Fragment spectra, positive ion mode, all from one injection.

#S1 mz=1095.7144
MINOR, below 8%	125.000; 488.285
INTERMEDIATE, 8-33%	86.097 [C5H12N+]; 146.982; 184.074; 487.281; 513.296; 547.356; 572.369
DOMINANT, above 33% of base peak	104.108 [C5H14NO+]; 546.355
ID: Best ion formula, uncertain: C52H106N4NaO14P2+. This ion alone may not settle the call. Observed at 5.0 min.

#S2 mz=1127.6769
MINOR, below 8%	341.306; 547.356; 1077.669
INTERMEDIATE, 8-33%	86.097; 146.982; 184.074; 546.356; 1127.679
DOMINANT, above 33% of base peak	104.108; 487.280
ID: Low-mass fragments fit 104.108 C5H14NO+, 86.097 C5H12N+. Possible markers: 104.108 (choline). Formula: undetermined. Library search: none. Observed at 5.0 min.

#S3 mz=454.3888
MINOR, below 8%	59.061
INTERMEDIATE, 8-33%	60.082 [C3H10N+]; 413.267
DOMINANT, above 33% of base peak	85.029 [C4H5O2+]; 454.390 [precursor]
ID: Best ion formula, uncertain: C27H52NO4+. Observed at 5.0 min.

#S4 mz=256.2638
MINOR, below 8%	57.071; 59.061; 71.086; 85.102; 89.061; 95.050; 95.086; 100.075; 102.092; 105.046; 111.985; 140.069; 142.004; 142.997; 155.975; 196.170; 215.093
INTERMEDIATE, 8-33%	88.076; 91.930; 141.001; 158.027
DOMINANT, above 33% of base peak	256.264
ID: Best ion formula, uncertain: C16H34NO+. Observed at 5.0 min.

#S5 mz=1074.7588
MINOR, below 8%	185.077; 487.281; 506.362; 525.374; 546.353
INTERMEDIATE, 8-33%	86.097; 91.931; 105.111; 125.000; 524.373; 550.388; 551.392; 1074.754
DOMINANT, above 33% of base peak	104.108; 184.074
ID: Low-mass fragments fit 104.108 C5H14NO+, 86.097 C5H12N+. Possible markers: 104.108 (choline). Formula: undetermined. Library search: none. Observed at 5.0 min.

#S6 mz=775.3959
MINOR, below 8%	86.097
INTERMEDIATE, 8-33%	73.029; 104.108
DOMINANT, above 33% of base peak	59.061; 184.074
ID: Low-mass fragments fit 104.108 C5H14NO+, 73.029 C3H5O2+, 59.061 C2H7N2+. Formula: undetermined. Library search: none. Observed at 5.0 min.

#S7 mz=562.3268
MINOR, below 8%	504.260
INTERMEDIATE, 8-33%	86.097 [C5H12N+]; 503.255 [C23H45KO7P+ (C3H9N lost)]
DOMINANT, above 33% of base peak	104.108 [C5H14NO+]; 562.328 [precursor]
ID: A weak lead: LPC 18:0, C26H54NO7P, [M+K]+. Observed at 5.0 min.

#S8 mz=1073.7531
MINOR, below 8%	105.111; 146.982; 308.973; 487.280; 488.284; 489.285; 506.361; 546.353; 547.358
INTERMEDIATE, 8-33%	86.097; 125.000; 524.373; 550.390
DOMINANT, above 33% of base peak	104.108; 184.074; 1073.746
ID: Low-mass fragments fit 104.108 C5H14NO+, 86.097 C5H12N+. Possible markers: 104.108 (choline). Formula: undetermined. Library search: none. Observed at 5.0 min.

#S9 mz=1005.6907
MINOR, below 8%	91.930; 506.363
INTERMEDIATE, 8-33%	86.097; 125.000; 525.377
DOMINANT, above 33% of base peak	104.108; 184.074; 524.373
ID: Low-mass fragments fit 104.108 C5H14NO+, 86.097 C5H12N+. Possible markers: 104.108 (choline). Formula: undetermined. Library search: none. Observed at 5.0 min.

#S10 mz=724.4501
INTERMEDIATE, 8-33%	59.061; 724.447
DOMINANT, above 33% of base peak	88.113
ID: Low-mass fragments fit 88.113 C5H14N+, 59.061 C2H7N2+. Formula: undetermined. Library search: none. Observed at 5.1 min.

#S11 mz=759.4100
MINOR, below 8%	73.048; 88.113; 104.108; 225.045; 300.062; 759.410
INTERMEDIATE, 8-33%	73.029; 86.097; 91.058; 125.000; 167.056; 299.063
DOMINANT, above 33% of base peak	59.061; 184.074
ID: Low-mass fragments fit 104.108 C5H14NO+, 88.113 C5H14N+, 86.097 C5H12N+, 73.029 C3H5O2+, 59.061 C2H7N2+. Formula: undetermined. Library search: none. Observed at 5.1 min.

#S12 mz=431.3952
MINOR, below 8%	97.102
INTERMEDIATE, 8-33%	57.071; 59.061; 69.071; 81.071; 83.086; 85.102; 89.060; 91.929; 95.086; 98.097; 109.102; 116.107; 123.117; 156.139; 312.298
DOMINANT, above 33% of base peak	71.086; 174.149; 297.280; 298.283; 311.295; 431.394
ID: Low-mass fragments fit 109.102 C8H13+, 98.097 C6H12N+, 97.102 C7H13+, 95.086 C7H11+, 89.060 C4H9O2+, 85.102 C6H13+, 83.086 C6H11+, 81.071 C6H9+, 71.086 C5H11+, 69.071 C5H9+, 59.061 C2H7N2+, 57.071 C4H9+. Formula: undetermined. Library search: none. Observed at 5.1 min.

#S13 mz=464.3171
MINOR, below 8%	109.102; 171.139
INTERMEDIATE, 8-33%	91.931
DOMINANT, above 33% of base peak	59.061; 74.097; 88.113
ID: Low-mass fragments fit 88.113 C5H14N+, 74.097 C4H12N+, 59.061 C2H7N2+. Formula: undetermined. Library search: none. Observed at 5.1 min.

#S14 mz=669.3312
MINOR, below 8%	57.071 [C4H9+]; 59.061; 99.027; 147.117 [C11H15+]; 227.047 [C10H12O4P+]; 245.094 [C11H18O4P+]; 251.048; 370.187; 541.160; 597.223
INTERMEDIATE, 8-33%	189.031 [C7H10O4P+]; 195.042 [C6H12O5P+]; 283.110 [C14H20O4P+]; 557.208 [C26H39O9P2+]; 614.274; 653.284
DOMINANT, above 33% of base peak	83.050 [C5H7O+]; 181.026 [C5H10O5P+]; 313.121 [C15H22O5P+]; 369.183 [C19H30O5P+]; 613.270 [C30H47O9P2+ (C4H8 lost)]; 669.333 [precursor]
ID: C34H55O9P2+; most likely C34H54O9P2 as [M+H]+. No structure assigned. This scan alone may not settle the call. Observed at 5.1 min.
Ranked candidates for C34H54O9P2 [M+H]+: COP(=O)(OCC1(CO)COP(=O)(Oc2ccc(C(C)(C)C)cc2C(C)(C)C)OC1)Oc1ccc(C(C)(C)C)cc1C(C)(C)C (in silico): 0.14 | not listed: 0.86

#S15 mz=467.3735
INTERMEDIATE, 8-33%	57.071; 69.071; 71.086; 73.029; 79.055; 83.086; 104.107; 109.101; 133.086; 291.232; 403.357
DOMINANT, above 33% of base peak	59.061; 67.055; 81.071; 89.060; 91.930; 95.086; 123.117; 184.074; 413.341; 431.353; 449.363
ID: Losses from the precursor: H2O to 449.363, 2 H2O to 431.353, 3 H2O to 413.341, CH2O2 + H2O to 403.357. Low-mass fragments fit 104.107 C5H14NO+, 95.086 C7H11+, 89.060 C4H9O2+, 83.086 C6H11+, 81.071 C6H9+, 79.055 C6H7+, 73.029 C3H5O2+, 71.086 C5H11+, 69.071 C5H9+, 67.055 C5H7+, 59.061 C2H7N2+, 57.071 C4H9+. Possible markers: 104.107 (choline), 89.060 (polyethylene glycol unit). Formula: undetermined. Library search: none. Observed at 5.1 min.

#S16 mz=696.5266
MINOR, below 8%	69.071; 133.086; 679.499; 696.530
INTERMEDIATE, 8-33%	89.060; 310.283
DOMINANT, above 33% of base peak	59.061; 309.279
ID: The ion is C36H74NO11+. Some main peaks are unassigned, so the spectrum may be mixed. Observed at 5.1 min.

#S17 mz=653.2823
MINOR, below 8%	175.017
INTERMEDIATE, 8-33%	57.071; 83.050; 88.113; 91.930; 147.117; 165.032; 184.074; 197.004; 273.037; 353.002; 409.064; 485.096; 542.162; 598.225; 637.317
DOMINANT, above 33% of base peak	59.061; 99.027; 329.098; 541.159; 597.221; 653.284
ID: Losses from the precursor: C4H8 to 597.221. Low-mass fragments fit 88.113 C5H14N+, 59.061 C2H7N2+, 57.071 C4H9+. Formula: undetermined. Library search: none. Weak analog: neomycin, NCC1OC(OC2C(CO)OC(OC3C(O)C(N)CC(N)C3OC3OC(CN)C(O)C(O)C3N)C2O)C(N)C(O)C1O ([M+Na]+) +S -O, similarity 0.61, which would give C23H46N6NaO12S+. Observed at 5.1 min.

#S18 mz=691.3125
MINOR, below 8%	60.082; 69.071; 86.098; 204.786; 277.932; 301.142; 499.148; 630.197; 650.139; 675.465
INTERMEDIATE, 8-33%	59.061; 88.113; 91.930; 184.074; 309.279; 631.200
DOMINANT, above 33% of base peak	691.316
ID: Low-mass fragments fit 88.113 C5H14N+, 86.098 C5H12N+, 69.071 C5H9+, 60.082 C3H10N+, 59.061 C2H7N2+. Formula: undetermined. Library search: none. Observed at 5.1 min.

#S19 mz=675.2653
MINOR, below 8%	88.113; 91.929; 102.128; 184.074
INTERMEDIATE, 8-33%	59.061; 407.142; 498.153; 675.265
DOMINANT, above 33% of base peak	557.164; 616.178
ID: Low-mass fragments fit 88.113 C5H14N+, 59.061 C2H7N2+. Formula: undetermined. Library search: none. Observed at 5.2 min.

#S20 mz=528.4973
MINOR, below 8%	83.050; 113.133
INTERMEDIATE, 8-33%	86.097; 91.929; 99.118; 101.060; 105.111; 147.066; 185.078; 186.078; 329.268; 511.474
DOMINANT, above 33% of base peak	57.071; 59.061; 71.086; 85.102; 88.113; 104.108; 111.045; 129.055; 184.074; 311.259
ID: Losses from the precursor: NH3 to 511.474. Tentative formulas, best first: C32H66NO4+, score 0.84. If C32H66NO4+: fragments: 511.474 C32H63O4+, 329.268 C19H37O4+, 147.066 C6H11O4+, 129.055 C6H9O3+, 113.133 C8H17+, 111.045 C6H7O2+, 101.060 C5H9O2+, 99.118 C7H15+, 85.102 C6H13+, 83.050 C5H7O+, 71.086 C5H11+, 57.071 C4H9+. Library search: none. Observed at 5.2 min.

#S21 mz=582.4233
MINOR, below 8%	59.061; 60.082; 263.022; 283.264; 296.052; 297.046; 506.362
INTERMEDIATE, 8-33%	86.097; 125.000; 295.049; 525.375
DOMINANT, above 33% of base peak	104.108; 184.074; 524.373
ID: Low-mass fragments fit 104.108 C5H14NO+, 86.097 C5H12N+, 59.061 C2H7N2+. Possible markers: 104.108 (choline). Formula: undetermined. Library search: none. Observed at 5.2 min.

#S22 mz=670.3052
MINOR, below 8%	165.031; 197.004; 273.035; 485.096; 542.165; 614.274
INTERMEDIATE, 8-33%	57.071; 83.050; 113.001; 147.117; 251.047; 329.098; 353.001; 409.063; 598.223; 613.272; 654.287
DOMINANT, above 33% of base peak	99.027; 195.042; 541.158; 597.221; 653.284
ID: Losses from the precursor: NH3 to 653.284. Low-mass fragments fit 57.071 C4H9+. Formula: undetermined. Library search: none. Observed at 5.2 min.

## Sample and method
Organism or sample type: Homo sapiens
Acquired on: Q-Exactive
Preparation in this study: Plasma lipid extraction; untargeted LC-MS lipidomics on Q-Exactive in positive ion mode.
Clinical group: normal control
Material: plasma
Method: positive mode LC-MS, Q-Exactive
Title: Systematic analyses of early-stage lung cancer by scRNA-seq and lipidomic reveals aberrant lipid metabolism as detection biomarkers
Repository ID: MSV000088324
